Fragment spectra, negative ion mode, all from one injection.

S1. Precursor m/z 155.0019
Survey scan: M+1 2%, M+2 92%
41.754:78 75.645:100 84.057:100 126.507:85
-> Composition C3H7O5S-; not identified further. This scan alone may not settle the call. Eluted at 11.8 min. Collision energy 77.

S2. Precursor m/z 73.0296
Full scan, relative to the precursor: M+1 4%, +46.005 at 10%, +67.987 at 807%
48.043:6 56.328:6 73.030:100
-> Composition C3H5O2-; not identified further. This scan alone may not settle the call. Eluted at 11.8 min. Collision energy 77.

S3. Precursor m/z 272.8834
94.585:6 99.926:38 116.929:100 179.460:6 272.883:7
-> Reads as inorganic or metal-containing ion. This scan alone may not settle the call. Eluted at 11.8 min. Collision energy 77.

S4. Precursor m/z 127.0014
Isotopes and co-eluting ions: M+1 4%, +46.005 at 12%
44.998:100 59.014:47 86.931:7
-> Likely salt cluster ion: C3H4O4Na-. Eluted at 11.8 min. Collision energy 77.

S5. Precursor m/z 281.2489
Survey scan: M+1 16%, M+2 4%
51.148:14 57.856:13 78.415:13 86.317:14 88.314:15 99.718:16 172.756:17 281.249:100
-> Composition C18H33O2-; not identified further. This scan alone may not settle the call. Some main peaks are unassigned, so the spectrum may be mixed. Eluted at 11.8 min. Collision energy 77.

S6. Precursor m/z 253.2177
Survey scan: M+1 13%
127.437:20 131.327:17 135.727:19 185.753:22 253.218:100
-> Composition C16H29O2-; not identified further. This scan alone may not settle the call. Eluted at 11.8 min. Collision energy 77.

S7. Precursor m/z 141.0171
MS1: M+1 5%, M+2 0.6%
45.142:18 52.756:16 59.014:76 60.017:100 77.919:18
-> Best ion formula, uncertain: C4H6NaO4-. Another ion of the same compound would help confirm this. Some main peaks are unassigned, so the spectrum may be mixed. Eluted at 11.8 min. Collision energy 77.

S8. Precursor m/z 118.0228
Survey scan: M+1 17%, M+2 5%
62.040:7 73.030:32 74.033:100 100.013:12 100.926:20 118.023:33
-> Composition C4H5O4-; not identified further. The selected precursor is its M+1 isotope peak. Eluted at 11.8 min. Collision energy 77.

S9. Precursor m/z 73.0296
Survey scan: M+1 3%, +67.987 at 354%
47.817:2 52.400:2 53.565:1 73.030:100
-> Best ion formula, uncertain: C3H5O2-. This scan alone may not settle the call. Eluted at 11.9 min. Collision energy 77.

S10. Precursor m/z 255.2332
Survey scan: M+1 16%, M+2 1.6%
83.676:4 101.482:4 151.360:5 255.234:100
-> Composition C16H31O2-; not identified further. This scan alone may not settle the call. Eluted at 11.9 min. Collision energy 77.

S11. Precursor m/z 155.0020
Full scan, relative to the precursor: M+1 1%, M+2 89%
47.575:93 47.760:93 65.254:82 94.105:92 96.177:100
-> Best ion formula, uncertain: C3H7O5S-. This scan alone may not settle the call. Some main peaks are unassigned, so the spectrum may be mixed. Eluted at 11.9 min. Collision energy 77.

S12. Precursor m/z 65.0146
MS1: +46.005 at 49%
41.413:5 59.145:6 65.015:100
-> Composition C3HN2-; not identified further. This scan alone may not settle the call. Eluted at 11.9 min. Collision energy 77.

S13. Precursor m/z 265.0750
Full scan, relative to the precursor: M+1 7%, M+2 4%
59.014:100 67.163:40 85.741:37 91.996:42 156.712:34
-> Composition C10H17O6S-; not identified further. This scan alone may not settle the call. Some main peaks are unassigned, so the spectrum may be mixed. Eluted at 11.9 min. Collision energy 77.

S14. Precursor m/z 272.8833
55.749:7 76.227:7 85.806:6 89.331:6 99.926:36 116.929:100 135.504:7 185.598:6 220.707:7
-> Reads as inorganic or metal-containing ion. This scan alone may not settle the call. Eluted at 11.9 min. Collision energy 77.

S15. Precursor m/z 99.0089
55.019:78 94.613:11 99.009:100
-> C4H3O3-; most likely C4H4O3 as [M-H]-. No structure assigned. This scan alone may not settle the call. Eluted at 11.9 min. Collision energy 77.
Peak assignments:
  55.019: C3H3O- (CO2 lost)
  99.009: C4H3O3- precursor
Structure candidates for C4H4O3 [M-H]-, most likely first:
  Succinic anhydride, O=C1CCC(=O)O1, p=0.31
  other, p=0.69

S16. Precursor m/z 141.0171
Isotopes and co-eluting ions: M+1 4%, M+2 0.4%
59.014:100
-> Best ion formula, uncertain: C4H6NaO4-. Another ion of the same compound would help confirm this. Eluted at 11.9 min. Collision energy 77.
Peak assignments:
  59.014: C2H3O2- (C2H3NaO2 lost)

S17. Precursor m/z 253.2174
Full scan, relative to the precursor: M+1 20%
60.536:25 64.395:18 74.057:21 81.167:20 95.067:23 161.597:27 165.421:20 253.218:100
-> Best ion formula, uncertain: C16H29O2-. This scan alone may not settle the call. Some main peaks are unassigned, so the spectrum may be mixed. Eluted at 11.9 min. Collision energy 77.

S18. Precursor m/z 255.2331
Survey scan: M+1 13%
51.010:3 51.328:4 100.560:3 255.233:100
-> Composition C16H31O2-; not identified further. This scan alone may not settle the call. Eluted at 11.9 min. Collision energy 77.

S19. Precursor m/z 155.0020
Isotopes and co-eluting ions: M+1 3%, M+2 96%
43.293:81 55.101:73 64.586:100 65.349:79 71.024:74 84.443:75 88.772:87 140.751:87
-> Best ion formula, uncertain: C3H7O5S-. This scan alone may not settle the call. Some main peaks are unassigned, so the spectrum may be mixed. Eluted at 11.9 min. Collision energy 77.

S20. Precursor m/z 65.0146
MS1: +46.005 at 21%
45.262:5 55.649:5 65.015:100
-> Best ion formula, uncertain: C3HN2-. This scan alone may not settle the call. Eluted at 11.9 min. Collision energy 77.

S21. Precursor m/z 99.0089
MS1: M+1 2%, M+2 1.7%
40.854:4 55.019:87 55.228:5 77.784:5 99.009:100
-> C4H3O3-; most likely C4H4O3 as [M-H]-. No structure assigned. This scan alone may not settle the call. Eluted at 11.9 min. Collision energy 77.
Peak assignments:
  55.019: C3H3O- (CO2 lost)
  99.009: C4H3O3- precursor
Structure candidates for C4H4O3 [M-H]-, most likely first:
  Succinic anhydride, O=C1CCC(=O)O1, p=0.31
  other, p=0.69

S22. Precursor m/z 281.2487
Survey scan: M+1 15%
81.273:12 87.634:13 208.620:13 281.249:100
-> Composition C18H33O2-; not identified further. This scan alone may not settle the call. Eluted at 11.9 min. Collision energy 77.

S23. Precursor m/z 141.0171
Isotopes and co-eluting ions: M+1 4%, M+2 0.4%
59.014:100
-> Best ion formula, uncertain: C4H6NaO4-. Another ion of the same compound would help confirm this. Eluted at 11.9 min. Collision energy 77.
Peak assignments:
  59.014: C2H3O2- (C2H3NaO2 lost)

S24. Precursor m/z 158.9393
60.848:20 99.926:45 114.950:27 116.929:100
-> Reads as metal adduct ion. Eluted at 12.0 min. Collision energy 77.

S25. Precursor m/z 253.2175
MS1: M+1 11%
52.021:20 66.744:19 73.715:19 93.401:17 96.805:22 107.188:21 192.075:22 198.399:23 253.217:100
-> Composition C16H29O2-; not identified further. This scan alone may not settle the call. Some main peaks are unassigned, so the spectrum may be mixed. Eluted at 12.0 min. Collision energy 77.

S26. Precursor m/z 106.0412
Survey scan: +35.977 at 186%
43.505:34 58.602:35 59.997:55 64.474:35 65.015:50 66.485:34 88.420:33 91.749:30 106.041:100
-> Best ion formula, uncertain: C5H4N3-. This scan alone may not settle the call. Some main peaks are unassigned, so the spectrum may be mixed. Eluted at 12.0 min. Collision energy 77.

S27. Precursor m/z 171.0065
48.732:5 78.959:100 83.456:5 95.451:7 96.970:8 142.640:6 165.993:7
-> C3H8O6P-; most likely C3H9O6P as [M-H]-. No structure assigned. Eluted at 12.0 min. Collision energy 77.
Peak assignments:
  78.959: O3P- (C3H8O3 lost)
  96.970: H2O4P- (C3H6O2 lost)
Structure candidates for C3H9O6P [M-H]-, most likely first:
  Glycerol 3-phosphate, O=P(O)(O)OCC(O)CO, p=0.39
  Glycerol 2-phosphate, O=P(O)(O)OC(CO)CO, p=0.25
  1,1-dihydroxypropan-2-yl dihydrogen phosphate, CC(OP(=O)(O)O)C(O)O, p=0.08
  other, p=0.28

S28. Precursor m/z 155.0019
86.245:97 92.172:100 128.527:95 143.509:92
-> Best ion formula, uncertain: C3H7O5S-. This scan alone may not settle the call. Some main peaks are unassigned, so the spectrum may be mixed. Eluted at 12.0 min. Collision energy 77.

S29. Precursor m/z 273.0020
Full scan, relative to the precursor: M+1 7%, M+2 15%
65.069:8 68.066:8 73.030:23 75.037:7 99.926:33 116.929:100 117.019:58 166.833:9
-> Unknown. Eluted at 12.0 min. Collision energy 77.

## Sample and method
Mass spectrometer: Thermo Orbitrap Exploris 240
Run type: pooled QC
This injection: material: Bacterial cells
Study: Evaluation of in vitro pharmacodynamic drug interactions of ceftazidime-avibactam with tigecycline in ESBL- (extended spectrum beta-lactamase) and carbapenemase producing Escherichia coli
